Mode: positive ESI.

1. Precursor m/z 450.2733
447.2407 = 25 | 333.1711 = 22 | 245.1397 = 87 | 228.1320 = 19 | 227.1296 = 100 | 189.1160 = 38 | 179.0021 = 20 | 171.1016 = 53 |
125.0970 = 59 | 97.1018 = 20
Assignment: Ion formula probably C21H40NO9+. This ion alone may not settle the call. Eluted at 4.9 min.

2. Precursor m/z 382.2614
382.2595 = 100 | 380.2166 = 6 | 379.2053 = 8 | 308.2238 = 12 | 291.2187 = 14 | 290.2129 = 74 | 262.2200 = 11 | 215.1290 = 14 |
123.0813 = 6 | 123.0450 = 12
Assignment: Fragment formulas: 308.2238 C18H30NO3+, 290.2129 C18H28NO2+, 215.1290 C11H19O4+, 123.0450 C7H7O2+. Ion formula probably C21H36NO5+. Eluted at 4.1 min.
Structure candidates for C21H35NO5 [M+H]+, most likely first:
2,3-dihydroxypropyl 4-(11-hydroxyundecylamino)benzoate, O=C(OCC(O)CO)c1ccc(NCCCCCCCCCCCO)cc1 (0.19)
none of these (0.81)

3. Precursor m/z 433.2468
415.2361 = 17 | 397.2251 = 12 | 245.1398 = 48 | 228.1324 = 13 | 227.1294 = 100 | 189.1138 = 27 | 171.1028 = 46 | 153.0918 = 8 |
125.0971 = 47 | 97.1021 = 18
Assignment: Mass differences fit H2O to 415.2361, 2 H2O to 397.2251. Ion formula probably C21H37O9+. Eluted at 4.9 min.

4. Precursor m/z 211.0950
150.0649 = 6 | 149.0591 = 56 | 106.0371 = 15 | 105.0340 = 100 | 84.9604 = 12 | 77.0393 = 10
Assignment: Fragments: 149.0591 C9H9O2+, 105.0340 C7H5O+, 77.0393 C6H5+. Tentatively 2-(2-Hydroxyethoxy)ethyl benzoate, O=C(OCCOCCO)c1ccccc1 or a related isomer (C11H14O4, [M+H]+). Eluted at 1.9 min.
Structure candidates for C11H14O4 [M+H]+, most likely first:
2-(2-Hydroxyethoxy)ethyl benzoate, O=C(OCCOCCO)c1ccccc1 (0.44)
none of these (0.56)

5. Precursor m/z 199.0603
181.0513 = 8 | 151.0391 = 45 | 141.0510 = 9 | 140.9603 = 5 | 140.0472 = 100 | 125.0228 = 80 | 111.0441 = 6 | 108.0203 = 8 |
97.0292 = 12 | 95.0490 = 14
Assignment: Fragments: 151.0391 C8H7O3+, 125.0228 C6H5O3+, 97.0292 C5H5O2+, 95.0490 C6H7O+. [M+H]+ of C9H10O5, probably Syringic acid, COc1cc(C(=O)O)cc(OC)c1O. Likely class: Benzene and substituted derivatives. Eluted at 2.7 min.
Structure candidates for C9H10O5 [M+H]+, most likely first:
Syringic acid, COc1cc(C(=O)O)cc(OC)c1O (0.70)
none of these (0.30)

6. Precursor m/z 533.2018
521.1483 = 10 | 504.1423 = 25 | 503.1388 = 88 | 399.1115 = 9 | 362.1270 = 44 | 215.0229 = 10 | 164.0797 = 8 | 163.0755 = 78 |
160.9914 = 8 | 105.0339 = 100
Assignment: Ion formula probably C26H26FN8O4+. The call may need more than this one scan. Eluted at 6.6 min.
Structure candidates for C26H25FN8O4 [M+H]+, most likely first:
C#CCN(Cc1cc2c(=O)[nH]c(C)nc2cc1C)c1ccc(C(=O)NC(CCc2nn[nH]n2)C(=O)O)c(F)c1 (0.36)
none of these (0.64)

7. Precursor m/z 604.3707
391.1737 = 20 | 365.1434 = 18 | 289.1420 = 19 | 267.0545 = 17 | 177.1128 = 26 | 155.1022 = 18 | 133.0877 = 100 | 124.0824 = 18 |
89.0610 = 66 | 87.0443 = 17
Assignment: Fragments: 177.1128 C8H17O4+, 133.0877 C6H13O3+, 89.0610 C4H9O2+. Ion formula probably C30H54NO11+. Eluted at 4.2 min.

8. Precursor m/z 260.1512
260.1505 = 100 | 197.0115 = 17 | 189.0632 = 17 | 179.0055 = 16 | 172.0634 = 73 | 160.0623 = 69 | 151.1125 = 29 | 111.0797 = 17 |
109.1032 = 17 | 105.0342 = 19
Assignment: Assigned ions: 172.0634 C8H6N5+, 160.0623 C7H6N5+, 151.1125 C10H15O+, 105.0342 C7H5O+. Tentatively 1,N6-Hydroxy-epoxyoctenal-adenine, CCCCCC(O)c1cnc2c3[nH]cnc3ncn12 (C13H17N5O, [M+H]+). Eluted at 3.5 min.
Structure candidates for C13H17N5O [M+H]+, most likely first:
1,N6-Hydroxy-epoxyoctenal-adenine, CCCCCC(O)c1cnc2c3[nH]cnc3ncn12 (0.51)
none of these (0.49)

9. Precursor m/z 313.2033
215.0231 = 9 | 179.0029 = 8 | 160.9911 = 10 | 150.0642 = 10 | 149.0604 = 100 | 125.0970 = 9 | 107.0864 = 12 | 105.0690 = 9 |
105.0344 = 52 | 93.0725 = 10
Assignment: Ion formula probably C17H29O5+. This scan alone may not settle the call. Eluted at 5.3 min.

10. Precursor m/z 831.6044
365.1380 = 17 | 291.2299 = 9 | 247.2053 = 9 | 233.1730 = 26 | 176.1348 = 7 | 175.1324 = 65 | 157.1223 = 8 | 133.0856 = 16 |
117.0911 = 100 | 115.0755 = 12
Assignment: Fragments: 233.1730 C12H25O4+, 175.1324 C9H19O3+, 133.0856 C6H13O3+, 117.0911 C6H13O2+. Tentatively CC(O)COC(C)COC(C)COC(C)COC(C)COC(C)COC(C)COC(C)COC(C)COC(C)COC(C)COC(C)COC(C)COC(C)CO (C42H86O15, [M+H]+). Eluted at 6.8 min.
Structure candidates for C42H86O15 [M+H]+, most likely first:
CC(O)COC(C)COC(C)COC(C)COC(C)COC(C)COC(C)COC(C)COC(C)COC(C)COC(C)COC(C)COC(C)COC(C)CO (0.69)
OCCCOCCCOCCCOCCCOCCCOCCCOCCCOCCCOCCCOCCCOCCCOCCCOCCCOCCCO (0.03)
none of these (0.28)

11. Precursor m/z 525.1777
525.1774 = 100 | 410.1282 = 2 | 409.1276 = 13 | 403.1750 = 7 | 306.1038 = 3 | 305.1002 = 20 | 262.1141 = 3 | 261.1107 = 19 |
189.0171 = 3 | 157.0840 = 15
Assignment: Ion formula probably C26H30NaO10+. Eluted at 6.3 min.

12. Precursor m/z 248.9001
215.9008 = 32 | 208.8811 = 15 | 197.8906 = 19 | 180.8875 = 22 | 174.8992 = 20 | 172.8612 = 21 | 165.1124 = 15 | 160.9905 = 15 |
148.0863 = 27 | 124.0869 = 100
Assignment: Likely inorganic or metal-containing ion. This scan alone may not settle the call. Eluted at 12.3 min.

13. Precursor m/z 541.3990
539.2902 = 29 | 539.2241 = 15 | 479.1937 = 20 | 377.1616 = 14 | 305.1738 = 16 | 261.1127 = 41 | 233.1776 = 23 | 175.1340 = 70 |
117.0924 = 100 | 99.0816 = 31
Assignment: Main product ions: 175.1340 C9H19O3+, 117.0924 C6H13O2+. [M+H]+ of C27H56O10, probably PPG (9), CC(O)COC(C)COC(C)COC(C)COC(C)COC(C)COC(C)COC(C)COC(C)CO. Likely class: Organooxygen compounds. Eluted at 5.3 min.
Structure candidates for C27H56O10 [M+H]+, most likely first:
PPG (9), CC(O)COC(C)COC(C)COC(C)COC(C)COC(C)COC(C)COC(C)COC(C)CO (0.85)
none of these (0.15)

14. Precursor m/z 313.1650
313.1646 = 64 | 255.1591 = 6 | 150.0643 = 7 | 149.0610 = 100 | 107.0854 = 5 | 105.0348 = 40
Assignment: Ion formula probably C16H25O6+. The call may need more than this one scan. Eluted at 4.2 min.

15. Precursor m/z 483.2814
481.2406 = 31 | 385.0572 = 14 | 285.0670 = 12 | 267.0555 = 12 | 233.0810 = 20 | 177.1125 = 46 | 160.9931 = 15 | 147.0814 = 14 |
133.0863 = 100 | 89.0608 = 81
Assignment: Main product ions: 133.0863 C6H13O3+, 89.0608 C4H9O2+. Ion formula probably C22H43O11+. Eluted at 3.9 min.

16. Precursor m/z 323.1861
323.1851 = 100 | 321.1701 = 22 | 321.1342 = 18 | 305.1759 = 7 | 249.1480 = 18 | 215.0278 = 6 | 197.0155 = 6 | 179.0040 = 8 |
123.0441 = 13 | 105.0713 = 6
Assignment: Mass differences fit H2O to 305.1759. Fragment formulas: 249.1480 C15H21O3+, 123.0441 C7H7O2+. Ion formula probably C18H27O5+. Eluted at 4.2 min.

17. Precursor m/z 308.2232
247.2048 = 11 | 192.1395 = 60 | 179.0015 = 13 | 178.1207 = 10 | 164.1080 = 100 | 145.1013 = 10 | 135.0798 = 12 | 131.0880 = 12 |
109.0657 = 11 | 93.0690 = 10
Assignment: Main product ions: 192.1395 C12H18NO+, 164.1080 C10H14NO+. Ion formula probably C18H30NO3+. Eluted at 6.4 min.

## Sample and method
MS platform: maXis
Dose: low
Material: swab
Dataset: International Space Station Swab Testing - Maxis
